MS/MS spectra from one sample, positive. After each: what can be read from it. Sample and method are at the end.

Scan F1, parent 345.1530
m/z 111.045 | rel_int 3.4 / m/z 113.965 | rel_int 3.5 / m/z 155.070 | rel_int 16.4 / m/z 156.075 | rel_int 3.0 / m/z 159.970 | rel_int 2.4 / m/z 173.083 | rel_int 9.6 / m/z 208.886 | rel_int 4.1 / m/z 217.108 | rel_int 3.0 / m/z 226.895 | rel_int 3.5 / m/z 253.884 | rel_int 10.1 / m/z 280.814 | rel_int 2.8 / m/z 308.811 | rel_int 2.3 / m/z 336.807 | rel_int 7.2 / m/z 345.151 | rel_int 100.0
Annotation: Ion formula probably C16H25O8+. Another ion of the same compound would help confirm this. Observed at 11.2 min.

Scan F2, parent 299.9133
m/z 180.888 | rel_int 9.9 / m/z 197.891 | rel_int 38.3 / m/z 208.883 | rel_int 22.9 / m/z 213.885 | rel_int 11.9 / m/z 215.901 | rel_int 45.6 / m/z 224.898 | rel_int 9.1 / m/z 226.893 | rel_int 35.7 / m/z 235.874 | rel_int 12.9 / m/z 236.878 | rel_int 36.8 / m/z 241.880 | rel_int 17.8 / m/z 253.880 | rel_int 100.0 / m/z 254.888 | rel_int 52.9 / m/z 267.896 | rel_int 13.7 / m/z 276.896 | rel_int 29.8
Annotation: Reads as inorganic or metal-containing ion. Observed at 11.2 min.

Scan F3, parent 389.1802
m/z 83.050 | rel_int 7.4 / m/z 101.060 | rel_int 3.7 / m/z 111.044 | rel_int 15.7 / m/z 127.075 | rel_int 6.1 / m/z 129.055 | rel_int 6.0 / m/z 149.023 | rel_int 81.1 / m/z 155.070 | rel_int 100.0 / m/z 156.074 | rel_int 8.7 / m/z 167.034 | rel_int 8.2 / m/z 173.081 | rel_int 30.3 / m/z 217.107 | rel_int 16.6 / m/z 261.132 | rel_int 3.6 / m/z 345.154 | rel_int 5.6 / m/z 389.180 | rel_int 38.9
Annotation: [M+H]+ of C18H28O9; best candidate, uncertain: 1,4,7,14,17-pentaoxacyclotricosane-8,13,18,23-tetrone, O=C1CCCCC(=O)OCCOC(=O)CCCCC(=O)OCCOCCO1. Observed at 11.2 min.
Structure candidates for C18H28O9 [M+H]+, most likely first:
- 1,4,7,14,17-pentaoxacyclotricosane-8,13,18,23-tetrone, O=C1CCCCC(=O)OCCOC(=O)CCCCC(=O)OCCOCCO1 (65%)
- none of these (35%)
Peaks:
- 389.180: C18H29O9+ (precursor)
- 345.154: C16H25O8+ loss of C2H4O
- 217.107: C10H17O5+
- 167.034: C8H7O4+
- 149.023: C8H5O3+
- 129.055: C6H9O3+
- 127.075: C7H11O2+
- 111.044: C6H7O2+
- 83.050: C5H7O+

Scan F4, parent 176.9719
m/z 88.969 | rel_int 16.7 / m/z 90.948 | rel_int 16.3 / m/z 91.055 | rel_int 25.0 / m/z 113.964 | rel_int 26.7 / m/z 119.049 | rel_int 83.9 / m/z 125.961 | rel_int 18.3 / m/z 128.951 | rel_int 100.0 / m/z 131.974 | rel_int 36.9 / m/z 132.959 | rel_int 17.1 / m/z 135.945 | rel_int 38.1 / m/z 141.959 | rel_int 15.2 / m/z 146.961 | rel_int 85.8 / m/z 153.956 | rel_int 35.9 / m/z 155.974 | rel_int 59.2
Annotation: Reads as inorganic or metal-containing ion. Observed at 11.2 min.

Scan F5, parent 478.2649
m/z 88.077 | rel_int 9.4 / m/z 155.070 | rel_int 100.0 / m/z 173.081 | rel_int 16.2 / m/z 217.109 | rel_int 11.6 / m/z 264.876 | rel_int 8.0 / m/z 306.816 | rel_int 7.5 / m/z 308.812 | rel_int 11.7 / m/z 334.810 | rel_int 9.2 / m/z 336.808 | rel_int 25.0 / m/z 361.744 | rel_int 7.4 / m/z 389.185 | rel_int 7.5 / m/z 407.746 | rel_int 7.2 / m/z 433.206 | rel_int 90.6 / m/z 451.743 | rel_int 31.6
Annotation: Losses from the precursor: C2H7N to 433.206. Fragments with one fitting formula: 88.077 C4H10NO+. Formula: undetermined. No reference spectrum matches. Observed at 11.2 min.

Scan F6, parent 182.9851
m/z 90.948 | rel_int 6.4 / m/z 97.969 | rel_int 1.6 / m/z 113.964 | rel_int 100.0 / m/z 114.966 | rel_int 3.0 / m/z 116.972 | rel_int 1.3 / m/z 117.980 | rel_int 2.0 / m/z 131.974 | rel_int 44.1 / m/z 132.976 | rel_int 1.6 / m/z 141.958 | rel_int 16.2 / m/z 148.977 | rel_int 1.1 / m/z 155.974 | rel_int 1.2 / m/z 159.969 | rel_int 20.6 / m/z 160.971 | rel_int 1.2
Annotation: Reads as inorganic or metal-containing ion. Observed at 11.2 min.

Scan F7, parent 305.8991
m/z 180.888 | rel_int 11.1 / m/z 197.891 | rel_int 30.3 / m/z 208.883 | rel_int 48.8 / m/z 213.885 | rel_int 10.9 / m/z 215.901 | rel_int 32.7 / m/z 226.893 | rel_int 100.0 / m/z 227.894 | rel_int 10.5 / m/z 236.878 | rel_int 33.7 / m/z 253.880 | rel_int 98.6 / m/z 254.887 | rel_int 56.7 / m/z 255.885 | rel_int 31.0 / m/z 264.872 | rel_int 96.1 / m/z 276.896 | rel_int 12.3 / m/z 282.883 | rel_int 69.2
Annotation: Reads as inorganic or metal-containing ion. Observed at 11.2 min.

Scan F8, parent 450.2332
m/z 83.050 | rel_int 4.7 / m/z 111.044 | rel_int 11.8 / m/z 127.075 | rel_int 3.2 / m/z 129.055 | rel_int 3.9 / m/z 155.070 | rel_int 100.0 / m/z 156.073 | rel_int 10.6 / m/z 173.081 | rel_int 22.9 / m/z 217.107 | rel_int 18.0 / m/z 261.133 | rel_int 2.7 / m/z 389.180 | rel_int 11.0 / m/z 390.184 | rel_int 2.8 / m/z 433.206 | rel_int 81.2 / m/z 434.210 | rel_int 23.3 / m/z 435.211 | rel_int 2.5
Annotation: Likely 1,4,7,14,17,20-hexaoxacyclohexacosane-8,13,21,26-tetrone, O=C1CCCCC(=O)OCCOCCOC(=O)CCCCC(=O)OCCOCCO1 (C20H32O10, [M+NH4]+). Likely class: Carboxylic acids and derivatives. Observed at 11.2 min.
Structure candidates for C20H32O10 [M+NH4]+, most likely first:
- 1,4,7,14,17,20-hexaoxacyclohexacosane-8,13,21,26-tetrone, O=C1CCCCC(=O)OCCOCCOC(=O)CCCCC(=O)OCCOCCO1 (74%)
- none of these (26%)
Peaks:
- 433.206: C20H33O10+ loss of NH3
- 389.180: C18H29O9+ loss of C2H7NO
- 217.107: C10H17O5+
- 111.044: C6H7O2+
- 83.050: C5H7O+

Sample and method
Organism or sample type: Homo sapiens
Acquired on: Q Exactive
Preparation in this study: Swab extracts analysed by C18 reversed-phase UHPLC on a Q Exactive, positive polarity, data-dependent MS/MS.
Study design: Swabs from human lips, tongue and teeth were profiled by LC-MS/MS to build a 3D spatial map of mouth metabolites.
Method: C18 RP-UHPLC, Q Exactive, positive mode
Material: mouth swab
Title: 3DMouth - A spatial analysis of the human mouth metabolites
